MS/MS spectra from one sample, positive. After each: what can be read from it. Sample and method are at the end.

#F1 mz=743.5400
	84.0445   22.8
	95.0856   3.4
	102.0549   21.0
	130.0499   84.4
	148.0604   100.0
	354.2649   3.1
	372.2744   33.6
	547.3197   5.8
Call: C40H75N2O10+; most likely C20H37NO5 as [2M+H]+. No structure assigned. Class: Carboxylic acids and derivatives. Another ion of the same compound would help confirm this. Retention 317 s.
Peak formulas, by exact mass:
m/z 547.3197 C26H47N2O10+
m/z 372.2744 C20H38NO5+
m/z 148.0604 C5H10NO4+
m/z 130.0499 C5H8NO3+
m/z 102.0549 C4H8NO2+
m/z 84.0445 C4H6NO+

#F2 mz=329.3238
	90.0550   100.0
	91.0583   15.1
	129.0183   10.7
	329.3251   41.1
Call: Composition C20H42NO2+; not identified further. What was isolated is the M+1 isotope of that ion. Retention 354 s.

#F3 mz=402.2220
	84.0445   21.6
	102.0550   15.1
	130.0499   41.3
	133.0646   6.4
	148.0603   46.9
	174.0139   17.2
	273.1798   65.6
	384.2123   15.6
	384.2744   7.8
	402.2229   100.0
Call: Mass differences fit H2O to 384.2123, C5H7NO3 to 273.1798. Fragments with one fitting formula: 130.0499 C5H8NO3+, 102.0550 C4H8NO2+, 84.0445 C4H6NO+. Commonly read as 84.0445 (glutamate or glutamine fragment), though other structures fit. Retention 304 s.

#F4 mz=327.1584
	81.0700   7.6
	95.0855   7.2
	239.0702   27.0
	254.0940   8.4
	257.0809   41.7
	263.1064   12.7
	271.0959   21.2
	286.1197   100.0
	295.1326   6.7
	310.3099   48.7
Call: C20H23O4+; most likely C20H22O4 as [M+H]+. No structure assigned. Retention 300 s.
Possible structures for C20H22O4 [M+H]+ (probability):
Dehydrodieugenol, C=CCc1cc(OC)c(O)c(-c2cc(CC=C)cc(OC)c2O)c1: 28%
C=CCc1cc(-c2cccc(OC)c2O)c(O)c(OC)c1CC=C: 7%
C=CCc1cc(O)c(-c2cc(OC)c(CC=C)cc2O)cc1OC: 3%
other: 62%
Peak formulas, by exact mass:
m/z 295.1326 C19H19O3+ loss of CH4O
m/z 286.1197 C17H18O4+•
m/z 271.0959 C16H15O4+ loss of C4H8
m/z 263.1064 C18H15O2+ loss of C2H8O2
m/z 257.0809 C15H13O4+ loss of C5H10
m/z 239.0702 C15H11O3+ loss of C5H12O
m/z 95.0855 C7H11+
m/z 81.0700 C6H9+

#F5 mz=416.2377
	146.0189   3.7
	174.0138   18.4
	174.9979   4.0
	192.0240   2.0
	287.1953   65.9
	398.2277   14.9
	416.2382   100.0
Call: Mass differences fit H2O to 398.2277, C5H7NO3 to 287.1953. Tentative formulas, best first: C19H34N3O7+, score 0.61. Top candidate: [M+H]+ of C19H33N3O7. Assuming C19H34N3O7+: assigned ions: 398.2277 C19H32N3O6+, 287.1953 C14H27N2O4+, 174.9979 C4H3N2O6+, 174.0138 C4H4N3O5+, 146.0189 C3H4N3O4+. Retention 314 s.

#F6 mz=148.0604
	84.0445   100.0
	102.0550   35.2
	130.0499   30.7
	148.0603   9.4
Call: [M+H]+ of C5H9NO4; probably glutamic acid, NC(CCC(=O)O)C(=O)O or a near isomer. Class: Carboxylic acids and derivatives. Retention 336 s.
Possible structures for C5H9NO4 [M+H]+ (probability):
glutamic acid, NC(CCC(=O)O)C(=O)O: 47%
other: 53%
Peak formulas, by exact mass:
m/z 148.0603 C5H10NO4+ (precursor)
m/z 130.0499 C5H8NO3+ loss of H2O
m/z 102.0550 C4H8NO2+ loss of CH2O2
m/z 84.0445 C4H6NO+ loss of CH2O2 + H2O

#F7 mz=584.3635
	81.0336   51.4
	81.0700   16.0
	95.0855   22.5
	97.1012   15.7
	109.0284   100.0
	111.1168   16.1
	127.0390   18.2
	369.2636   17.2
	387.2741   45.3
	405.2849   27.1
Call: [M+NH4]+ of C27H50O12; a weak lead is CC(C)CCCCCCCCCCCC(=O)OCC1OC(OC2OC(CO)C(O)C(O)C2O)C(O)C(O)C1O or something close to it. Retention 270 s.
Possible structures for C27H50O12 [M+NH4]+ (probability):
CC(C)CCCCCCCCCCCC(=O)OCC1OC(OC2OC(CO)C(O)C(O)C2O)C(O)C(O)C1O: 19%
CC(C)CCCCCCCCCCCC(=O)OC1C(O)C(O)C(O)C(O)C1OC1OC(CO)C(O)C(O)C1O (in silico): 4%
other: 77%
Peak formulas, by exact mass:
m/z 405.2849 C21H41O7+
m/z 387.2741 C21H39O6+
m/z 127.0390 C6H7O3+
m/z 111.1168 C8H15+
m/z 109.0284 C6H5O2+
m/z 97.1012 C7H13+
m/z 95.0855 C7H11+
m/z 81.0700 C6H9+
m/z 81.0336 C5H5O+

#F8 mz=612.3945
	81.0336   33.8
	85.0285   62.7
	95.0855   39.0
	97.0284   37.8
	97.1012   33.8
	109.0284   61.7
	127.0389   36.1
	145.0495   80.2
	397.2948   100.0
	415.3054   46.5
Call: C29H58NO12+; most likely C29H54O12 as [M+NH4]+. No structure assigned. Retention 301 s.
Peak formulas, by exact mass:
m/z 415.3054 C23H43O6+
m/z 145.0495 C6H9O4+
m/z 127.0389 C6H7O3+
m/z 109.0284 C6H5O2+
m/z 97.1012 C7H13+
m/z 97.0284 C5H5O2+
m/z 95.0855 C7H11+
m/z 85.0285 C4H5O2+
m/z 81.0336 C5H5O+

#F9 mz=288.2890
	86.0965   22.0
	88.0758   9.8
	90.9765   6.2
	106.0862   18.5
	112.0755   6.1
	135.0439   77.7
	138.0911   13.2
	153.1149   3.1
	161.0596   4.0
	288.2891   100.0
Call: Ion formula probably C17H38NO2+. Retention 251 s.

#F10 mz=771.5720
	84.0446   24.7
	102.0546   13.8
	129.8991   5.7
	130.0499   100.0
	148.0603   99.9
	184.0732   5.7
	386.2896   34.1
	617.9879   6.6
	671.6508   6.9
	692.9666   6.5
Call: [2M+H]+ of C21H39NO5; a weak lead is N-Palmitoyl glutamic acid, CCCCCCCCCCCCCCCC(=O)NC(CCC(=O)O)C(=O)O or something close to it. Class: Carboxylic acids and derivatives. Another ion of the same compound would help confirm this. Retention 338 s.
Peak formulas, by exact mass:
m/z 386.2896 C21H40NO5+
m/z 148.0603 C5H10NO4+
m/z 130.0499 C5H8NO3+
m/z 102.0546 C4H8NO2+
m/z 84.0446 C4H6NO+

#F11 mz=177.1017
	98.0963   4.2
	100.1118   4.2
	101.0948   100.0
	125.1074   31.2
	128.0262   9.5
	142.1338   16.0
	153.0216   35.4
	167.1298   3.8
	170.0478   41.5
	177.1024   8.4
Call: Ion formula probably C10H13N2O+. Another ion of the same compound would help confirm this. Retention 186 s.

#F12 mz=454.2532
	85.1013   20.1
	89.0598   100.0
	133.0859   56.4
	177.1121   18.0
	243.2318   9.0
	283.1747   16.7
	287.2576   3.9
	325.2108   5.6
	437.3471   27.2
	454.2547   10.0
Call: Tentative formulas, best first: C18H42NNaO8P+, score 0.67; C22H36N3O7+, score 0.32. Assuming C18H42NNaO8P+: main product ions: 243.2318 C15H31O2+, 177.1121 C8H17O4+, 133.0859 C6H13O3+, 89.0598 C4H9O2+, 85.1013 C6H13+. Retention 326 s.

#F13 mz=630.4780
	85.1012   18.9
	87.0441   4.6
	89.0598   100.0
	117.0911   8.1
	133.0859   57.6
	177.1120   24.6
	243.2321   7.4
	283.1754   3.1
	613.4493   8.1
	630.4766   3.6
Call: [M+NH4]+ of C31H64O11; a weak lead is CCCCCCCCCCCOCCOCCOCCOCCOCCOCCOCCOCCOCCOCCO or something close to it. Class: Organooxygen compounds. Retention 325 s.
Possible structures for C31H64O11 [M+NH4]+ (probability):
CCCCCCCCCCCOCCOCCOCCOCCOCCOCCOCCOCCOCCOCCO: 58%
other: 42%
Peak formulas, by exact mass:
m/z 630.4766 C31H68NO11+ (precursor)
m/z 613.4493 C31H65O11+ loss of NH3
m/z 243.2321 C15H31O2+
m/z 177.1120 C8H17O4+
m/z 133.0859 C6H13O3+
m/z 117.0911 C6H13O2+
m/z 89.0598 C4H9O2+
m/z 87.0441 C4H7O2+
m/z 85.1012 C6H13+

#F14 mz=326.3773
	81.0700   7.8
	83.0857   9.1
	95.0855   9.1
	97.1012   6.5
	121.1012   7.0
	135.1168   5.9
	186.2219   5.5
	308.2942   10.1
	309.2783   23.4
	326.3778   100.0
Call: Ion formula probably C22H48N+. This spectrum alone may not be enough to confirm it. Retention 362 s.

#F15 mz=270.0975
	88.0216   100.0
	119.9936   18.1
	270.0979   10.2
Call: C13H20NOS2+; most likely C13H19NOS2 as [M+H]+. No structure assigned. Retention 274 s.
Peak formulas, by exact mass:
m/z 270.0979 C13H20NOS2+ (precursor)
m/z 119.9936 C3H6NS2+
m/z 88.0216 C3H6NS+

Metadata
Species: Homo sapiens
MS platform: Q Exactive
Sample: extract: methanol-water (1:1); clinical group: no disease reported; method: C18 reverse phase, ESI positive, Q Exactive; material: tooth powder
Data set: phase2 1000 teeth
